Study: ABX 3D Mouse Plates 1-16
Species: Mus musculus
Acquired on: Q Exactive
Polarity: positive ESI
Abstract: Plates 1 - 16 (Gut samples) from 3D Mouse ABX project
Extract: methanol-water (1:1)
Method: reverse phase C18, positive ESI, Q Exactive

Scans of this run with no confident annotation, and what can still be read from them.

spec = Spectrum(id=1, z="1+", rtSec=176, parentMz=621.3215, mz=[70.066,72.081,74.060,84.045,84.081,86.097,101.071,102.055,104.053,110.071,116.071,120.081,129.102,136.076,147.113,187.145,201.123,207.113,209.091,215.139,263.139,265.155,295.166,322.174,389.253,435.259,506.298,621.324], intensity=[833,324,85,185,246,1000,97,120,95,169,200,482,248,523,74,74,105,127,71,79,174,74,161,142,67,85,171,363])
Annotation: Likely formula C27H46N6O9 ([M+Na]+, ion C27H46N6NaO9+). Class: Polypeptides. This ion alone may not settle the call. Estimated probability 0.84.
Peak assignments: m/z 70.066 C4H8N+; m/z 72.081 C4H10N+; m/z 74.060 C3H8NO+; m/z 84.045 C4H6NO+; m/z 84.081 C5H10N+; m/z 86.097 C5H12N+; m/z 101.071 C4H9N2O+; m/z 102.055 C4H8NO2+; m/z 110.071 C5H8N3+; m/z 116.071 C5H10NO2+; m/z 120.081 C8H10N+; m/z 129.102 C6H13N2O+; m/z 136.076 C8H10NO+; m/z 147.113 C6H15N2O2+; m/z 187.145 C9H19N2O2+; m/z 201.123 C9H17N2O3+; m/z 207.113 C11H15N2O2+; m/z 215.139 C10H19N2O3+; m/z 263.139 C14H19N2O3+; m/z 265.155 C14H21N2O3+; m/z 621.324 C27H46N6NaO9+ precursor

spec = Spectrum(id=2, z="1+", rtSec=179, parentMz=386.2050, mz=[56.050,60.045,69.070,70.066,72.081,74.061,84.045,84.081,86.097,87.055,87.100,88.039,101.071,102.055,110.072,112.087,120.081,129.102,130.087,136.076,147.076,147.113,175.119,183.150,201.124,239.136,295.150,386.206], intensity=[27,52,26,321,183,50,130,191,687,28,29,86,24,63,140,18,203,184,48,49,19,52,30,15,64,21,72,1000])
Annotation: Low-mass fragments fit 147.113 C6H15N2O2+, 136.076 C8H10NO+, 130.087 C6H12NO2+, 129.102 C6H13N2O+, 120.081 C8H10N+, 110.072 C5H8N3+, 102.055 C4H8NO2+, 88.039 C3H6NO2+, 86.097 C5H12N+, 84.081 C5H10N+, 84.045 C4H6NO+, 74.061 C3H8NO+, 72.081 C4H10N+, 70.066 C4H8N+, 60.045 C2H6NO+. Commonly read as 120.081 (phenylalanine immonium), 110.072 (histidine immonium), 86.097 (leucine or isoleucine immonium), though other structures fit. Formula: undetermined. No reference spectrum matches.

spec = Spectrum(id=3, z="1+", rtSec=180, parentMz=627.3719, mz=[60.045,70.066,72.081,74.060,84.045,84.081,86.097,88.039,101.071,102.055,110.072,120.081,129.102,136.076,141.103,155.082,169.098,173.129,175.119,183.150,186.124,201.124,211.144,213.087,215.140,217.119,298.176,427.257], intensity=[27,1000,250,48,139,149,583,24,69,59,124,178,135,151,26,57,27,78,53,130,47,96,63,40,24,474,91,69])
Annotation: Tentatively CCC(C)C(NC(=O)C1CCCN1C(=O)C(NC(=O)C1CCCN1C(=O)C(NC(=O)C(N)CO)C(C)CC)C(C)O)C(=O)O or a related isomer (C29H50N6O9, [M+H]+). Class: Polypeptides. Estimated probability 0.52.
Peak assignments: m/z 70.066 C4H8N+; m/z 72.081 C4H10N+; m/z 74.060 C3H8NO+; m/z 84.045 C4H6NO+; m/z 84.081 C5H10N+; m/z 86.097 C5H12N+; m/z 101.071 C4H9N2O+; m/z 102.055 C4H8NO2+; m/z 110.072 C5H8N3+; m/z 120.081 C8H10N+; m/z 129.102 C6H13N2O+; m/z 136.076 C8H10NO+; m/z 155.082 C7H11N2O2+; m/z 173.129 C8H17N2O2+; m/z 175.119 C6H15N4O2+; m/z 183.150 C10H19N2O+; m/z 186.124 C8H16N3O2+; m/z 201.124 C9H17N2O3+; m/z 211.144 C11H19N2O2+; m/z 213.087 C9H13N2O4+; m/z 217.119 C9H17N2O4+; m/z 298.176 C14H24N3O4+

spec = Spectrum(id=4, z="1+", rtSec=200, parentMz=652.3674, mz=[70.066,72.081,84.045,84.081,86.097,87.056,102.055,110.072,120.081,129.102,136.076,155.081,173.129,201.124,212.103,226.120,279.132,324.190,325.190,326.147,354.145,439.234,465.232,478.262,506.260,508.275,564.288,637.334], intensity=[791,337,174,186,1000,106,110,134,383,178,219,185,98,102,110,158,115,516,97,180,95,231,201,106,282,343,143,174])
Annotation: Low-mass fragments fit 173.129 C8H17N2O2+, 136.076 C8H10NO+, 129.102 C6H13N2O+, 120.081 C8H10N+, 110.072 C5H8N3+, 102.055 C4H8NO2+, 87.056 C3H7N2O+, 86.097 C5H12N+, 84.081 C5H10N+, 84.045 C4H6NO+, 72.081 C4H10N+, 70.066 C4H8N+. Commonly read as 136.076 (tyrosine immonium), 120.081 (phenylalanine immonium), 86.097 (leucine or isoleucine immonium), though other structures fit. Formula: undetermined. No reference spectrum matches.

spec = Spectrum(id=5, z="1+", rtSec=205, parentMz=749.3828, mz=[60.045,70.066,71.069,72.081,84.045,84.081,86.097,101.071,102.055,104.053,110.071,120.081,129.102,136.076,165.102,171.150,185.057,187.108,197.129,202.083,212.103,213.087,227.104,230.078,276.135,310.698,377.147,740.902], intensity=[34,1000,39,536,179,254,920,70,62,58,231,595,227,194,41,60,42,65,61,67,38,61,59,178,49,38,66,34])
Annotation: Ranked ion formulas (unconfirmed): C33H57N4O15+, score 0.50. The first would be C33H56N4O15 as [M+H]+. Under C33H57N4O15+: main product ions: 377.147 C17H21N4O6+, 276.135 C14H18N3O3+, 230.078 C8H12N3O5+, 227.104 C10H15N2O4+, 213.087 C9H13N2O4+, 202.083 C7H12N3O4+, 197.129 C10H17N2O2+, 187.108 C8H15N2O3+, 185.057 C7H9N2O4+, 171.150 C9H19N2O+, 165.102 C9H13N2O+, 136.076 C8H10NO+, 129.102 C6H13N2O+, 120.081 C8H10N+, 110.071 C5H8N3+, 102.055 C4H8NO2+, 101.071 C4H9N2O+, 86.097 C5H12N+, 84.081 C5H10N+, 84.045 C4H6NO+, 72.081 C4H10N+, 70.066 C4H8N+. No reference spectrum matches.

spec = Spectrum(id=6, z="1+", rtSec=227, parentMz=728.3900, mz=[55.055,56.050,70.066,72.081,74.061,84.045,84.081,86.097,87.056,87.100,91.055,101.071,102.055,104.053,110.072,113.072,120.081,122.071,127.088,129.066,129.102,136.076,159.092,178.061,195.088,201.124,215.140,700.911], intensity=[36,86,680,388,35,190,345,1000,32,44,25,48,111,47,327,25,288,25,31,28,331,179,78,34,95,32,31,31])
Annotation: Low-mass fragments fit 159.092 C10H11N2+, 136.076 C8H10NO+, 129.102 C6H13N2O+, 120.081 C8H10N+, 110.072 C5H8N3+, 102.055 C4H8NO2+, 86.097 C5H12N+, 84.081 C5H10N+, 84.045 C4H6NO+, 72.081 C4H10N+, 70.066 C4H8N+, 56.050 C3H6N+. Commonly read as 136.076 (tyrosine immonium), 120.081 (phenylalanine immonium), 110.072 (histidine immonium), though other structures fit. Formula: undetermined. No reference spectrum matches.

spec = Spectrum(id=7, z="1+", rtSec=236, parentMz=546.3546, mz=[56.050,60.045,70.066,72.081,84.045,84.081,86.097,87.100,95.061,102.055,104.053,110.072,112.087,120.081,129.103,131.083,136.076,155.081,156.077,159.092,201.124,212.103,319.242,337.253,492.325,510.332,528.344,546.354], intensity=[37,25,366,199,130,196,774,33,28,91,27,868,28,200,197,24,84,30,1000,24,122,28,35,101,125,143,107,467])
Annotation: [M+H]+ of C30H47N3O6; best candidate, uncertain: His-CA, CC(CCC(=O)NC(Cc1cnc[nH]1)C(=O)O)C1CCC2C3C(O)CC4CC(O)CCC4(C)C3CC(O)C12C. Class: Steroids and steroid derivatives. Estimated probability 0.51.
Peak assignments: m/z 70.066 C4H8N+; m/z 72.081 C4H10N+; m/z 84.045 C4H6NO+; m/z 84.081 C5H10N+; m/z 86.097 C5H12N+; m/z 102.055 C4H8NO2+; m/z 110.072 C5H8N3+; m/z 120.081 C8H10N+; m/z 129.103 C6H13N2O+; m/z 136.076 C8H10NO+; m/z 156.077 C6H10N3O2+; m/z 201.124 C9H17N2O3+; m/z 337.253 C24H33O+; m/z 510.332 C30H44N3O4+ loss of 2 H2O; m/z 528.344 C30H46N3O5+ loss of H2O; m/z 546.354 C30H48N3O6+ precursor
Structure candidates for C30H47N3O6 [M+H]+, most likely first: His-CA, CC(CCC(=O)NC(Cc1cnc[nH]1)C(=O)O)C1CCC2C3C(O)CC4CC(O)CCC4(C)C3CC(O)C12C (51%); His-bMCA, CC(CCC(=O)NC(Cc1cnc[nH]1)C(=O)O)C1CCC2C3C(O)C(O)C4CC(O)CCC4(C)C3CCC12C (in silico) (5%); none of these (44%)

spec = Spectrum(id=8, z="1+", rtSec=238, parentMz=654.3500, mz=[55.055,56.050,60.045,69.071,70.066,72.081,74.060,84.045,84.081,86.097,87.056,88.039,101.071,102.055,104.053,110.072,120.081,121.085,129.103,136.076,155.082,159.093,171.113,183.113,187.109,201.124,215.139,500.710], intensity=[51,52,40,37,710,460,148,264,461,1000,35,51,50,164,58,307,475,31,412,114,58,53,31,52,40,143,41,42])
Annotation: Low-mass fragments fit 159.093 C10H11N2+, 155.082 C7H11N2O2+, 136.076 C8H10NO+, 129.103 C6H13N2O+, 120.081 C8H10N+, 110.072 C5H8N3+, 102.055 C4H8NO2+, 88.039 C3H6NO2+, 86.097 C5H12N+, 84.081 C5H10N+, 84.045 C4H6NO+, 74.060 C3H8NO+, 72.081 C4H10N+, 70.066 C4H8N+, 56.050 C3H6N+, 55.055 C4H7+. Commonly read as 120.081 (phenylalanine immonium), 110.072 (histidine immonium), 86.097 (leucine or isoleucine immonium), though other structures fit. Formula: undetermined. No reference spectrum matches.

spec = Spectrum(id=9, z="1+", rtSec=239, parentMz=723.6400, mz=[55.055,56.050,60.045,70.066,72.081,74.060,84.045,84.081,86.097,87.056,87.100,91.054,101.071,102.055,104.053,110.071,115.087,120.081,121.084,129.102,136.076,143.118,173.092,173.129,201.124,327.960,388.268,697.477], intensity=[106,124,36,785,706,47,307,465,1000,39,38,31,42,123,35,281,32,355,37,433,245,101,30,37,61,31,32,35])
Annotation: Low-mass fragments fit 143.118 C7H15N2O+, 136.076 C8H10NO+, 129.102 C6H13N2O+, 120.081 C8H10N+, 110.071 C5H8N3+, 102.055 C4H8NO2+, 86.097 C5H12N+, 84.081 C5H10N+, 84.045 C4H6NO+, 72.081 C4H10N+, 70.066 C4H8N+, 56.050 C3H6N+, 55.055 C4H7+. Commonly read as 136.076 (tyrosine immonium), 120.081 (phenylalanine immonium), 110.071 (histidine immonium), though other structures fit. Ranked ion formulas (unconfirmed): C47H83N2O3+, score 0.31. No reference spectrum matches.

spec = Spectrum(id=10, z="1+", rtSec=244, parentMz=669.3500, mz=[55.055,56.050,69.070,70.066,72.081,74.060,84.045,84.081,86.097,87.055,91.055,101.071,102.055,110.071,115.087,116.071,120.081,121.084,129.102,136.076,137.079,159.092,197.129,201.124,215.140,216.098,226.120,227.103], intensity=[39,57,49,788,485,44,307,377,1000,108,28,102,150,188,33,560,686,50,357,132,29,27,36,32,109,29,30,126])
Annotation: Low-mass fragments fit 136.076 C8H10NO+, 129.102 C6H13N2O+, 120.081 C8H10N+, 116.071 C5H10NO2+, 110.071 C5H8N3+, 102.055 C4H8NO2+, 101.071 C4H9N2O+, 87.055 C3H7N2O+, 86.097 C5H12N+, 84.081 C5H10N+, 84.045 C4H6NO+, 72.081 C4H10N+, 70.066 C4H8N+, 56.050 C3H6N+. Commonly read as 120.081 (phenylalanine immonium), 110.071 (histidine immonium), 86.097 (leucine or isoleucine immonium), though other structures fit. Formula: undetermined. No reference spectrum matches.

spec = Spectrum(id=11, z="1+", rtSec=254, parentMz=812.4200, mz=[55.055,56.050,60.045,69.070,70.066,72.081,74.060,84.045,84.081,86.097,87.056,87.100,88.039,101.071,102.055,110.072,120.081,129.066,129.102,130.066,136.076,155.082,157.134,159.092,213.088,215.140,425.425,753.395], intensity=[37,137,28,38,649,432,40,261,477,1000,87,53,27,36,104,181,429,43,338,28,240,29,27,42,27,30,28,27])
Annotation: Low-mass fragments fit 136.076 C8H10NO+, 129.102 C6H13N2O+, 120.081 C8H10N+, 110.072 C5H8N3+, 102.055 C4H8NO2+, 87.056 C3H7N2O+, 86.097 C5H12N+, 84.081 C5H10N+, 84.045 C4H6NO+, 72.081 C4H10N+, 70.066 C4H8N+, 56.050 C3H6N+. Commonly read as 136.076 (tyrosine immonium), 120.081 (phenylalanine immonium), 110.072 (histidine immonium), though other structures fit. Formula: undetermined. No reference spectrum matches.

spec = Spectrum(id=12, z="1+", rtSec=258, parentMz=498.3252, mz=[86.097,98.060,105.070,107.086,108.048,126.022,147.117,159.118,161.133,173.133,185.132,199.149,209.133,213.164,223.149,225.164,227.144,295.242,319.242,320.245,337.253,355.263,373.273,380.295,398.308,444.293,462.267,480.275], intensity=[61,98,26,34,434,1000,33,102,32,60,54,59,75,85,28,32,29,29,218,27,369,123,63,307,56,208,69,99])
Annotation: [M+H]+ of C27H47NO5S; best candidate, uncertain: CC(CCC(=O)NCCS(C)=O)C1CCC2C3C(O)CC4CC(O)CCC4(C)C3CC(O)C12C. Class: Steroids and steroid derivatives. Estimated probability 0.55.
Peak assignments: m/z 86.097 C5H12N+; m/z 98.060 C5H8NO+; m/z 108.048 C3H10NOS+; m/z 126.022 C2H8NO3S+; m/z 159.118 C12H15+; m/z 173.133 C13H17+; m/z 185.132 C14H17+; m/z 199.149 C15H19+; m/z 209.133 C16H17+; m/z 213.164 C16H21+; m/z 319.242 C24H31+; m/z 337.253 C24H33O+; m/z 355.263 C24H35O2+; m/z 373.273 C24H37O3+; m/z 380.295 C26H38NO+; m/z 398.308 C26H40NO2+; m/z 444.293 C27H42NO2S+ loss of 3 H2O
Structure candidates for C27H47NO5S [M+H]+, most likely first: CC(CCC(=O)NCCS(C)=O)C1CCC2C3C(O)CC4CC(O)CCC4(C)C3CC(O)C12C (55%); none of these (45%)

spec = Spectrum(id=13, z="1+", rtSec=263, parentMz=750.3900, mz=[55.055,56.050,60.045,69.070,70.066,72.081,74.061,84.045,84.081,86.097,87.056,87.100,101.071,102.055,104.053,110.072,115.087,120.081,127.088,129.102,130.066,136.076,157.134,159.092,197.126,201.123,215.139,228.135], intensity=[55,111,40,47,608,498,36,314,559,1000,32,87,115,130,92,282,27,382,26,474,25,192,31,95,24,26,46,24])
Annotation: Low-mass fragments fit 159.092 C10H11N2+, 136.076 C8H10NO+, 129.102 C6H13N2O+, 120.081 C8H10N+, 110.072 C5H8N3+, 102.055 C4H8NO2+, 101.071 C4H9N2O+, 86.097 C5H12N+, 84.081 C5H10N+, 84.045 C4H6NO+, 72.081 C4H10N+, 70.066 C4H8N+, 56.050 C3H6N+, 55.055 C4H7+. Commonly read as 136.076 (tyrosine immonium), 120.081 (phenylalanine immonium), 110.072 (histidine immonium), though other structures fit. Ranked ion formulas (unconfirmed): C48H52N3O5+, score 0.08. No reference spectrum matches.

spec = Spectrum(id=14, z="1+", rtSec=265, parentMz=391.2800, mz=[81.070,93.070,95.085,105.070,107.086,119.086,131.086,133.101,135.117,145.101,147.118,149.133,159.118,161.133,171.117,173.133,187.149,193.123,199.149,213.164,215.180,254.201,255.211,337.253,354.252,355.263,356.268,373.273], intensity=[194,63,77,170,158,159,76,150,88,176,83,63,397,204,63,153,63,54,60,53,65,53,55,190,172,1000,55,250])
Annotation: Low-mass fragments fit 173.133 C13H17+, 171.117 C13H15+, 161.133 C12H17+, 159.118 C12H15+, 149.133 C11H17+, 147.118 C11H15+, 145.101 C11H13+, 135.117 C10H15+, 133.101 C10H13+, 131.086 C10H11+, 119.086 C9H11+, 107.086 C8H11+, 105.070 C8H9+, 95.085 C7H11+, 93.070 C7H9+, 81.070 C6H9+. Formula: undetermined. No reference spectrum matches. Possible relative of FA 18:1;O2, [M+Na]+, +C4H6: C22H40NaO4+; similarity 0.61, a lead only.

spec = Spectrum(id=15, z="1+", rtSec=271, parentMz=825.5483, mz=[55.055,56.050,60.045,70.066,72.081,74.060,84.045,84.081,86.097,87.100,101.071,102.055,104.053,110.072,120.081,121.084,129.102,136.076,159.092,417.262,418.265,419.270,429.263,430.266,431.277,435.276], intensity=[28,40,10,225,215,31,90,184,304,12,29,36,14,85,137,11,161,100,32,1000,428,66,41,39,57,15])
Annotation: Low-mass fragments fit 129.102 C6H13N2O+, 120.081 C8H10N+, 110.072 C5H8N3+, 86.097 C5H12N+, 84.081 C5H10N+, 84.045 C4H6NO+, 72.081 C4H10N+, 70.066 C4H8N+. Commonly read as 86.097 (leucine or isoleucine immonium), 84.081 (lysine or pipecolate immonium), 70.066 (proline immonium), though other structures fit. Formula: undetermined. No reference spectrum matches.

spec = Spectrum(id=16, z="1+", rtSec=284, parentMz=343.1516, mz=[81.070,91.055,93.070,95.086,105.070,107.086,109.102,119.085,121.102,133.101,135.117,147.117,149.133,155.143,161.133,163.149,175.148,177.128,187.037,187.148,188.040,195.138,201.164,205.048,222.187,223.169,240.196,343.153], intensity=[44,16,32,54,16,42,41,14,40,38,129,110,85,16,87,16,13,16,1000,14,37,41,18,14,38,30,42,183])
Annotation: Likely formula C18H24O5 ([M+Na]+, ion C18H24NaO5+). Estimated probability 0.89.
Peak assignments: m/z 81.070 C6H9+; m/z 95.086 C7H11+; m/z 107.086 C8H11+; m/z 109.102 C8H13+; m/z 121.102 C9H13+; m/z 135.117 C10H15+; m/z 147.117 C11H15+; m/z 149.133 C11H17+; m/z 161.133 C12H17+; m/z 187.037 C9H8NaO3+; m/z 195.138 C12H19O2+; m/z 343.153 C18H24NaO5+ precursor

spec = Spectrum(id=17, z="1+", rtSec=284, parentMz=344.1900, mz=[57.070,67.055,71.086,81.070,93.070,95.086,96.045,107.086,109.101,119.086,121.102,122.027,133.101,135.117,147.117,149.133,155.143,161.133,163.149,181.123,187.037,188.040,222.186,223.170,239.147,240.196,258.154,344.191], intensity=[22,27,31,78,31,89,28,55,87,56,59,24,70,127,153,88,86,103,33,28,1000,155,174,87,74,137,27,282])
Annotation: Composition C17H30NO4S+; not identified further. This scan alone may not settle the call.

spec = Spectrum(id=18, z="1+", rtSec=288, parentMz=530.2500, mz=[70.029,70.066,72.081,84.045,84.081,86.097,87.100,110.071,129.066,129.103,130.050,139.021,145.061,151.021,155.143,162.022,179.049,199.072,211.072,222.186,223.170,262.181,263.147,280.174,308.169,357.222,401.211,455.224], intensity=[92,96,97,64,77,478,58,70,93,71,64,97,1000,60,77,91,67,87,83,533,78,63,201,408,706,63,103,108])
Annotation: Low-mass fragments fit 155.143 C10H19O+, 145.061 C5H9N2O3+, 130.050 C5H8NO3+, 129.103 C6H13N2O+, 129.066 C5H9N2O2+, 110.071 C5H8N3+, 86.097 C5H12N+, 84.081 C5H10N+, 84.045 C4H6NO+, 72.081 C4H10N+, 70.066 C4H8N+, 70.029 C3H4NO+. Commonly read as 86.097 (leucine or isoleucine immonium), though other structures fit. Formula: undetermined. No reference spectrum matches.

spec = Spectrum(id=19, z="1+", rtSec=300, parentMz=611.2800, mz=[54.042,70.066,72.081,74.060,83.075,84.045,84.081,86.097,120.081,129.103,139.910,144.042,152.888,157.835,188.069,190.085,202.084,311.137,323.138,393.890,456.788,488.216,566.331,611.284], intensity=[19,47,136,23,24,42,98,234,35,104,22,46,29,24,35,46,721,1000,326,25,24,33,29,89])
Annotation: Low-mass fragments fit 129.103 C6H13N2O+, 86.097 C5H12N+, 84.081 C5H10N+, 72.081 C4H10N+. Commonly read as 86.097 (leucine or isoleucine immonium), though other structures fit. Formula: undetermined. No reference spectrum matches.
